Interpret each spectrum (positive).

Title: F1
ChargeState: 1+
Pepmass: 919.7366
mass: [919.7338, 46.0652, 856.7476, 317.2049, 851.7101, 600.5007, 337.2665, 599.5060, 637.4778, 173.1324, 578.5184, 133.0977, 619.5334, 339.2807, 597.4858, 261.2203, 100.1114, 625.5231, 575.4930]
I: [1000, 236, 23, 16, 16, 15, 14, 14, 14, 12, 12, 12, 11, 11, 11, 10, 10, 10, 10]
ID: Small ions: 173.1324 C13H17+, 46.0652 C2H8N+. No formula scored well. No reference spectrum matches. It comes off at 58.0 min.

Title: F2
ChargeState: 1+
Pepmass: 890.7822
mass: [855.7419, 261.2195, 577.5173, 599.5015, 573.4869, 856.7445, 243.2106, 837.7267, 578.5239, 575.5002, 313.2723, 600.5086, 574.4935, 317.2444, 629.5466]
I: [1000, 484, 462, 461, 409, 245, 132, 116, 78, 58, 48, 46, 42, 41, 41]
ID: Ion C55H104NO7+, likely [M+NH4]+ of C55H100O7; structure open. (p = 0.98). It comes off at 58.3 min.
Peak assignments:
- 243.2106 C18H27+
- 261.2195 C18H29O+
- 313.2723 C19H37O3+
- 573.4869 C37H65O4+
- 575.5002 C37H67O4+
- 577.5173 C37H69O4+
- 629.5466 C41H73O4+
- 855.7419 C55H99O6+ loss of H2O + NH3

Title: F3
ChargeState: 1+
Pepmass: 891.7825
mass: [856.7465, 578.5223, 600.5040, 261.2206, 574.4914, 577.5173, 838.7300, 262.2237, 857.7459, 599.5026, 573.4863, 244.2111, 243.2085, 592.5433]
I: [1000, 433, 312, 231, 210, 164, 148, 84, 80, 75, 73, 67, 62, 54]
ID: Best ion formula, uncertain: C55H104NO7+. It comes off at 58.3 min.

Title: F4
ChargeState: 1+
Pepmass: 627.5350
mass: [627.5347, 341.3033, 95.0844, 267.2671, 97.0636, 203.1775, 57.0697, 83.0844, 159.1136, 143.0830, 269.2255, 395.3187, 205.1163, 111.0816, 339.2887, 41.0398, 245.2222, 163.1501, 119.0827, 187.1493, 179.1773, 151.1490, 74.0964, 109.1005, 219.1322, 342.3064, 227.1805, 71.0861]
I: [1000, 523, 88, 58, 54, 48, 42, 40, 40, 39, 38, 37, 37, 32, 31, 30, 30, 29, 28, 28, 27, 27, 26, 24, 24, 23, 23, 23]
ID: Best ion formula, uncertain: C41H71O4+. Likely class: Glycerolipids. (p = 0.61). It comes off at 58.4 min.
Peak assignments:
- 57.0697 C4H9+
- 71.0861 C5H11+
- 83.0844 C6H11+
- 95.0844 C7H11+
- 97.0636 C6H9O+
- 109.1005 C8H13+
- 267.2671 C18H35O+
- 269.2255 C20H29+
- 339.2887 C21H39O3+
- 341.3033 C21H41O3+
- 627.5347 C41H71O4+ precursor

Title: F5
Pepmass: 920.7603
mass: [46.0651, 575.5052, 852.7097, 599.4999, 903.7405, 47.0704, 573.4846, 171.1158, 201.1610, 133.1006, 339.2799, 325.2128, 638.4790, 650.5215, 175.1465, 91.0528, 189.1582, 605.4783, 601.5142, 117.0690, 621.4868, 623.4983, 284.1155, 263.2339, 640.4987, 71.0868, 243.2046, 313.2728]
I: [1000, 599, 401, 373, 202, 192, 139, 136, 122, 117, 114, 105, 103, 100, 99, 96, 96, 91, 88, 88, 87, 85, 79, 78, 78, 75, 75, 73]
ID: Small ions: 171.1158 C13H15+, 133.1006 C10H13+, 117.0690 C9H9+, 46.0651 C2H8N+. No formula scored well. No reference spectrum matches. It comes off at 58.4 min.

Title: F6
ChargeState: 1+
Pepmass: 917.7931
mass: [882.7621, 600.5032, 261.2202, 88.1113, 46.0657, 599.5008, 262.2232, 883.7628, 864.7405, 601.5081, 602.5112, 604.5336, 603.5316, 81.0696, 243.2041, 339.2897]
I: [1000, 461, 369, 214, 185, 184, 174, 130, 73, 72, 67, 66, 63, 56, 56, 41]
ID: Small ions: 88.1113 C5H14N+, 81.0696 C6H9+, 46.0657 C2H8N+. No formula scored well. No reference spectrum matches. It comes off at 58.7 min.

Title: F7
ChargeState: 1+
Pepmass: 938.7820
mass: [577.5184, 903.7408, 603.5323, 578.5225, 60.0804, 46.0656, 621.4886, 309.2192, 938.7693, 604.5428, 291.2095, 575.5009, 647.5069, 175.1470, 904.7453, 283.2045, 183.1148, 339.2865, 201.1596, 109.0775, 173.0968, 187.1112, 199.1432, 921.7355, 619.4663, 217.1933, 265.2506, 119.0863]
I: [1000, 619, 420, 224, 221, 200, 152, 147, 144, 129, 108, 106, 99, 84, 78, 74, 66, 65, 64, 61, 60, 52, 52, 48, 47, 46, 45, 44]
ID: Best ion formula, uncertain: C57H105NNaO7+. Another ion of the same compound would help confirm this. (p = 0.67). It comes off at 58.7 min.
Peak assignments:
- 46.0656 C2H8N+
- 60.0804 C3H10N+
- 175.1470 C13H19+
- 187.1112 C13H15O+
- 265.2506 C16H34NaO+
- 283.2045 C20H27O+
- 291.2095 C22H27+
- 339.2865 C19H40NaO3+
- 577.5184 C37H69O4+
- 604.5428 C40H71NNaO+
- 938.7693 C57H105NNaO7+ precursor

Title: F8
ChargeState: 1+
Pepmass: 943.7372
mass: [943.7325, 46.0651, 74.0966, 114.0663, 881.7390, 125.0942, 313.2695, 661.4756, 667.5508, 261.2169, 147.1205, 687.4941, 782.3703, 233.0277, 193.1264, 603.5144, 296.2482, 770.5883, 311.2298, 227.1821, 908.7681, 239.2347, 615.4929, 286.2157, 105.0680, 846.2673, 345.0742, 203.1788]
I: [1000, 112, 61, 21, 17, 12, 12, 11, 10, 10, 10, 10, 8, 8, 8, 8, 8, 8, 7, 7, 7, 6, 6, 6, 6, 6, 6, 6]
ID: Small ions: 74.0966 C4H12N+, 46.0651 C2H8N+. No formula scored well. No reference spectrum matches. It comes off at 58.9 min.

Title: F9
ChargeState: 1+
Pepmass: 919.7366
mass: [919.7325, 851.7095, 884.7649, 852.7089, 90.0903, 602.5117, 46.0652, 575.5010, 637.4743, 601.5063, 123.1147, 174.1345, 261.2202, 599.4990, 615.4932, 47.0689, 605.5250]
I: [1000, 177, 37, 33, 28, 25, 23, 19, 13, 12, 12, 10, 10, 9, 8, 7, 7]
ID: Small ions: 174.1345 C6H16N5O+, 46.0652 C2H8N+. No formula scored well. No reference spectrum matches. It comes off at 58.9 min.

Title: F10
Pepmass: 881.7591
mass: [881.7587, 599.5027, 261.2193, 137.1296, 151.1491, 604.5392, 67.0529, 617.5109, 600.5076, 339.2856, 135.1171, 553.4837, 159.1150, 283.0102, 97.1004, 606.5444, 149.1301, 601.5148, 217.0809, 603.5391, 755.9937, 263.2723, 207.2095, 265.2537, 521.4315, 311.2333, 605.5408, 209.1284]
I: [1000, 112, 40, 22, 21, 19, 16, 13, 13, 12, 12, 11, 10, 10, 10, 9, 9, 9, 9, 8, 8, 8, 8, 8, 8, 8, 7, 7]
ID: Best ion formula, uncertain: C57H101O6+. It comes off at 58.9 min.
Peak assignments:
- 97.1004 C7H13+
- 135.1171 C10H15+
- 207.2095 C15H27+
- 263.2723 C19H35+
- 553.4837 C34H65O5+
- 599.5027 C39H67O4+
- 601.5148 C39H69O4+
- 604.5392 C39H72O4+•
- 617.5109 C39H69O5+
- 881.7587 C57H101O6+ precursor

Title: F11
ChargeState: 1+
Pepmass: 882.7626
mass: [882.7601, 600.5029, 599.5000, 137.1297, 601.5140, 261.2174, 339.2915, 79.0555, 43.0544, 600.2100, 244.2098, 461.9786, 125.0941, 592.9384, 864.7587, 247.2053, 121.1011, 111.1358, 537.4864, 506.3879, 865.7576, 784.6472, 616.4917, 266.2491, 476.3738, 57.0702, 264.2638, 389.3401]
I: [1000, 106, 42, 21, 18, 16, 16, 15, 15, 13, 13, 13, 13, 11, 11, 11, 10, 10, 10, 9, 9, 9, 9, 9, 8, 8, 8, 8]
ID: The ion is C57H101O6+. The selected precursor is its M+1 isotope peak. It comes off at 59.0 min.

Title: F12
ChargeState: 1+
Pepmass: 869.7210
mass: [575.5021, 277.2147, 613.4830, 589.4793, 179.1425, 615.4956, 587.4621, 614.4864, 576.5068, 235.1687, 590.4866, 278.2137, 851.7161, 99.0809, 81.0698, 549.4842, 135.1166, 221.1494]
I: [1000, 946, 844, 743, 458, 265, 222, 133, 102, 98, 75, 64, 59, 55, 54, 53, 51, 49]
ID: Best ion formula, uncertain: C55H97O7+. It comes off at 59.0 min.
Peak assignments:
- 81.0698 C6H9+
- 99.0809 C6H11O+
- 135.1166 C10H15+
- 179.1425 C12H19O+
- 235.1687 C15H23O2+
- 277.2147 C18H29O2+
- 549.4842 C35H65O4+
- 575.5021 C37H67O4+
- 589.4793 C37H65O5+
- 613.4830 C39H65O5+
- 615.4956 C39H67O5+

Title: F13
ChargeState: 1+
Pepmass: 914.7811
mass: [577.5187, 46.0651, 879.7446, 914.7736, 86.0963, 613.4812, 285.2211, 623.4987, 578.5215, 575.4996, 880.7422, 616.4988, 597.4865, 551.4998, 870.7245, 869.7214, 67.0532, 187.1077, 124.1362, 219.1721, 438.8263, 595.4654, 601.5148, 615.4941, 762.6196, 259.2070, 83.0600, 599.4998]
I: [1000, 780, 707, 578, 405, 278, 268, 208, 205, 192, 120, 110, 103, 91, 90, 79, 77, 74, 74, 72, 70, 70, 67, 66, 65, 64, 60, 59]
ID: Best ion formula, uncertain: C57H104NO7+. (p = 0.65). It comes off at 59.1 min.
Peak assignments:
- 67.0532 C5H7+
- 285.2211 C20H29O+
- 551.4998 C35H67O4+
- 575.4996 C37H67O4+
- 577.5187 C37H69O4+
- 597.4865 C39H65O4+
- 599.4998 C39H67O4+
- 601.5148 C39H69O4+
- 613.4812 C39H65O5+
- 615.4941 C39H67O5+
- 762.6196 C46H84NO7+
- 869.7214 C55H97O7+ loss of C2H7N
- 879.7446 C57H99O6+ loss of H2O + NH3
- 914.7736 C57H104NO7+ precursor

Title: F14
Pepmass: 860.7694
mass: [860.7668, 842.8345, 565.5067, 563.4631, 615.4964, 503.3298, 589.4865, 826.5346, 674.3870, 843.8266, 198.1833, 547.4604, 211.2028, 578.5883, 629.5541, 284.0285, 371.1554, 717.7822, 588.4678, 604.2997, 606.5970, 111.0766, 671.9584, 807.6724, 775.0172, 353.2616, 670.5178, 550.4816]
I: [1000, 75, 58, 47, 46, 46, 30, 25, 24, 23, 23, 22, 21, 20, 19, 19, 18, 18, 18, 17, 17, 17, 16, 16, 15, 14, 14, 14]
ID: Best ion formula, uncertain: C54H102NO6+. It comes off at 59.1 min.

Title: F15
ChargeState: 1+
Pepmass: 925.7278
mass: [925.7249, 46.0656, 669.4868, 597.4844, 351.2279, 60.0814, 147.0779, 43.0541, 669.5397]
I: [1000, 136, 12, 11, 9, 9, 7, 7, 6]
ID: Small ions: 60.0814 C3H10N+, 46.0656 C2H8N+. No formula scored well. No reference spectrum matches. It comes off at 59.3 min.

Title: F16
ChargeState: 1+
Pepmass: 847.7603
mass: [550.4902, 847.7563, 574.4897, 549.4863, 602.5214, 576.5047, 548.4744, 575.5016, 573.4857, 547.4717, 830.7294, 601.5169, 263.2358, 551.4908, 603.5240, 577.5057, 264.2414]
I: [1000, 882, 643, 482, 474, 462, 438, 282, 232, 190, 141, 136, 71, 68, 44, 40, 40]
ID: The ion is C53H100NO6+. The selected precursor is its M+1 isotope peak. It comes off at 59.4 min.

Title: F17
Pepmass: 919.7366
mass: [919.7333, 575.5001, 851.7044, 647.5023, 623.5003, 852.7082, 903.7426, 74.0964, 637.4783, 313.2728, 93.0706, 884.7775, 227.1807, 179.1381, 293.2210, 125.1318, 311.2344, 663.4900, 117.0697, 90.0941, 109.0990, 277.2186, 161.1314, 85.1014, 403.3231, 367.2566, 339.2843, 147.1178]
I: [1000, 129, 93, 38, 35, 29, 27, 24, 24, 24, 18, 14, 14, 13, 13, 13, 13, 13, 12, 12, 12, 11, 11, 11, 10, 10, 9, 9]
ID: Small ions: 161.1314 C12H17+, 125.1318 C9H17+, 117.0697 C9H9+, 85.1014 C6H13+, 74.0964 C4H12N+. No formula scored well. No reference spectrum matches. It comes off at 59.5 min.

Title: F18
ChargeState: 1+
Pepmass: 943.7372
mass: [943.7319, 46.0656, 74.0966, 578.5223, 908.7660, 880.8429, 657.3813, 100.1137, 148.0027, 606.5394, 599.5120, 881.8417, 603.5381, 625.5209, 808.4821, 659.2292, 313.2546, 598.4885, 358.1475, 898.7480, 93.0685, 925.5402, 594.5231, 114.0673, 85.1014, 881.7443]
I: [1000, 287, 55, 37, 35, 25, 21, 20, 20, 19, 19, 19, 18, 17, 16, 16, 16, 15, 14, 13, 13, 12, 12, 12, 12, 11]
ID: Small ions: 74.0966 C4H12N+, 46.0656 C2H8N+. No formula scored well. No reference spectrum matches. It comes off at 59.7 min.

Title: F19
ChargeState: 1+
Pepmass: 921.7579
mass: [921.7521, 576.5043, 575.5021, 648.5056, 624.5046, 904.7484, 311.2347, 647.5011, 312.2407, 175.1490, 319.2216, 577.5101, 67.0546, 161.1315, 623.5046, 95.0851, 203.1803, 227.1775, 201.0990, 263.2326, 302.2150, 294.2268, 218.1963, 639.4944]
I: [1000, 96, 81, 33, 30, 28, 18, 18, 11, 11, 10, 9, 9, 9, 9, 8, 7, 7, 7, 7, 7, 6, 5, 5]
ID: Small ions: 161.1315 C12H17+, 95.0851 C7H11+, 67.0546 C5H7+. No formula scored well. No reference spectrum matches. It comes off at 59.7 min.

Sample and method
Organism or sample type: Homo sapiens
Instrument: 6545 Q-TOF LC/MS
Data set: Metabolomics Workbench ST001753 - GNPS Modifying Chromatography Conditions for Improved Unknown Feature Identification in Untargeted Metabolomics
